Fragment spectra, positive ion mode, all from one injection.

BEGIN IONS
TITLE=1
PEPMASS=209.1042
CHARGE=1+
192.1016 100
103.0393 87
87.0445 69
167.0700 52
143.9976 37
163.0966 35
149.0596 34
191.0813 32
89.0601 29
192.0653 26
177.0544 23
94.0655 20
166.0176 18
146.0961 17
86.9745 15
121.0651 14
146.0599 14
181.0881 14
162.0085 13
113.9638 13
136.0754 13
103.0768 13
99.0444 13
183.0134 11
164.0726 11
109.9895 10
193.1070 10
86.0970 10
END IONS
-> By mass alone: 146.0961 C10H12N+, 103.0393 C4H7O3+, 94.0655 C6H8N+, 89.0601 C4H9O2+, 87.0445 C4H7O2+, 86.0970 C5H12N+. Possible markers: 89.0601 (polyethylene glycol unit). Formula: undetermined. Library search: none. RT = 33 s

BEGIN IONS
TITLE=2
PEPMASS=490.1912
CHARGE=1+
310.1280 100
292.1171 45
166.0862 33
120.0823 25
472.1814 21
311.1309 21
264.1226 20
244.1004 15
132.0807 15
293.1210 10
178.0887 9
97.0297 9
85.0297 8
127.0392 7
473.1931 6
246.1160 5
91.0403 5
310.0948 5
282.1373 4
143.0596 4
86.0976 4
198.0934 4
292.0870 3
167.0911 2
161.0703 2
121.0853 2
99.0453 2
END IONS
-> Likely formula C21H31NO12 ([M+H]+, ion C21H32NO12+). Likely class: Carboxylic acids and derivatives. This scan alone may not settle the call. (p = 0.92). RT = 35 s.
Peak assignments: 127.0392 C6H7O3+; 132.0807 C9H10N+; 166.0862 C9H12NO2+; 264.1226 C14H18NO4+; 292.1171 C15H18NO5+; 310.1280 C15H20NO6+; 472.1814 C21H30NO11+ (H2O lost)

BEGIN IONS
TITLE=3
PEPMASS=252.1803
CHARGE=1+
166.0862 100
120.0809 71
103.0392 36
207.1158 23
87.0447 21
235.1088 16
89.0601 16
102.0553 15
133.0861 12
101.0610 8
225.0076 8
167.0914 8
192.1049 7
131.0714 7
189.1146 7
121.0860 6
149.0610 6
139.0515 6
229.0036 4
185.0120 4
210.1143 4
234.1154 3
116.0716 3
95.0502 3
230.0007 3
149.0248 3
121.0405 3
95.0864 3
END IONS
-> By mass alone: 89.0601 C4H9O2+. Possible markers: 89.0601 (polyethylene glycol unit). Formula: undetermined. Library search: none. RT = 52 s

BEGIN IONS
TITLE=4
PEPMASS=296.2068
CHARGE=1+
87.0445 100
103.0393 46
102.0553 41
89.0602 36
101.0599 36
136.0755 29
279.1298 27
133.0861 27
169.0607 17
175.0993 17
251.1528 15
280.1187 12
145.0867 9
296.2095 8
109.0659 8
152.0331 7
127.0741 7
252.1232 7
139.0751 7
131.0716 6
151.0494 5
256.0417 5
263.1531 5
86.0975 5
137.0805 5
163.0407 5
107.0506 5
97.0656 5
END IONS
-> Tentative composition C13H30NO6+. (p = 0.59). RT = 88 s.
Peak assignments: 87.0445 C4H7O2+; 89.0602 C4H9O2+; 97.0656 C6H9O+; 101.0599 C5H9O2+; 102.0553 C4H8NO2+; 103.0393 C4H7O3+; 136.0755 C8H10NO+; 139.0751 C8H11O2+; 145.0867 C7H13O3+; 296.2095 C13H30NO6+ (precursor)

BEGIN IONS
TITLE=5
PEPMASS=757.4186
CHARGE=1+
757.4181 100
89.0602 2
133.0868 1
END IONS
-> Likely formula C33H66O17 ([M+Na]+, ion C33H66NaO17+). This ion alone may not settle the call. (p = 0.91). RT = 171 s.
Peak assignments: 89.0602 C4H9O2+; 757.4181 C33H66NaO17+ (precursor)

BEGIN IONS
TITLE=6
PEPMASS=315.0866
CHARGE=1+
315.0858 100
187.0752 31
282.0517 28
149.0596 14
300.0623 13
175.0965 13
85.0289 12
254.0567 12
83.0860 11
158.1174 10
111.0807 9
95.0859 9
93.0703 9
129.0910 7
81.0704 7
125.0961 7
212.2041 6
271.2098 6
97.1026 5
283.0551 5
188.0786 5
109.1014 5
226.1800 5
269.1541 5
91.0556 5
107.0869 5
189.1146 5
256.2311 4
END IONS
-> Likely formula C17H14O6 ([M+H]+, ion C17H15O6+). RT = 249 s

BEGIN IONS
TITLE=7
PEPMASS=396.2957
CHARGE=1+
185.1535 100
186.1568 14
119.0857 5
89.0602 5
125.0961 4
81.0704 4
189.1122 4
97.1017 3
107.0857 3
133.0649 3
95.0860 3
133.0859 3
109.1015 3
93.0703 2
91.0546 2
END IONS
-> Tentative composition C19H42NO7+. (p = 0.51). RT = 296 s.
Peak assignments: 81.0704 C6H9+; 89.0602 C4H9O2+; 119.0857 C9H11+; 125.0961 C8H13O+; 185.1535 C11H21O2+

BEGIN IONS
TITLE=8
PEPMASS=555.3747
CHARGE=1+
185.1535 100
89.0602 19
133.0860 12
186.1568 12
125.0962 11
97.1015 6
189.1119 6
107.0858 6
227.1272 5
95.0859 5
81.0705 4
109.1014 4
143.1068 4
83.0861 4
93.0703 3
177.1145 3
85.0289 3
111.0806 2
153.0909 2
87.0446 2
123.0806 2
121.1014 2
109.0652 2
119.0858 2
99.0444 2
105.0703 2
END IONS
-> Tentative composition C27H55O11+. This ion alone may not settle the call. (p = 0.60). RT = 297 s.
Peak assignments: 81.0705 C6H9+; 89.0602 C4H9O2+; 95.0859 C7H11+; 97.1015 C7H13+; 107.0858 C8H11+; 125.0962 C8H13O+; 185.1535 C11H21O2+; 189.1119 C9H17O4+; 227.1272 C12H19O4+

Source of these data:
Listed for the study as a whole: Homo sapiens, environmental samples
Instrument: Orbitrap (Q-Exactive)
Preparation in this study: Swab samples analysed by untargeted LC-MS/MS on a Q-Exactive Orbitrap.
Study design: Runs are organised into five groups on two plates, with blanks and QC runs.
Material: swab
MassIVE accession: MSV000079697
